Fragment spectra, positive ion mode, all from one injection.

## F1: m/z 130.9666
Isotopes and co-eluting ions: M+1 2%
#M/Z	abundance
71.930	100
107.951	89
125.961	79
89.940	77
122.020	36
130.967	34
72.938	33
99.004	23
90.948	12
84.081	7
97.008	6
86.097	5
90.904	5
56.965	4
Reads as inorganic or metal-containing ion. (p = 0.80). RT = 838 s CE 40.

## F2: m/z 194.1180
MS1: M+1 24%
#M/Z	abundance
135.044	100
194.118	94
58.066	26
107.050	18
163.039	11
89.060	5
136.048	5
Fragment formulas: 135.044 C8H7O2+, 58.066 C3H8N+. C11H16NO2+; most likely C11H16NO2 as [M]+. No structure assigned. (p = 0.85). RT = 855 s CE 40.
Possible structures for C11H16NO2 [M]+ (probability): (4-carboxyphenyl)methyl-trimethylazanium, C[N+](C)(C)Cc1ccc(C(=O)O)cc1, p=0.57 | (3-carboxyphenyl)methyl-trimethylazanium, C[N+](C)(C)Cc1cccc(C(=O)O)c1, p=0.06 | other, p=0.37

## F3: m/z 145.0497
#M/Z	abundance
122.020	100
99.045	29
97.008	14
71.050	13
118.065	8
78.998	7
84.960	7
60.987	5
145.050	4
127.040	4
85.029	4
Assigned ions: 127.040 C6H7O3+, 99.045 C5H7O2+, 71.050 C4H7O+. Ion formula C6H9O4+; adduct and structure open. Some main peaks are unassigned, so the spectrum may be mixed. The spectrum may be mixed. RT = 877 s CE 40.

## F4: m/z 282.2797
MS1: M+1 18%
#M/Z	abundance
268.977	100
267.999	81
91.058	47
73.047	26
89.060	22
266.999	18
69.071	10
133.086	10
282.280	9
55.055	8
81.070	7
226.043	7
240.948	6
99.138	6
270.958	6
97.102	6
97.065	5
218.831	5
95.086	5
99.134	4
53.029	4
Ion formula probably C18H36NO+. The call may need more than this one scan. Some main peaks are unassigned, so the spectrum may be mixed. RT = 875 s CE 40.

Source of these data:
Source: Mus musculus
Acquired on: ABI Sciex 5600 TripleTOF
Treatment: ovariectomy plus saline injection
Material: Feces
Sample: sample source: feces
Project: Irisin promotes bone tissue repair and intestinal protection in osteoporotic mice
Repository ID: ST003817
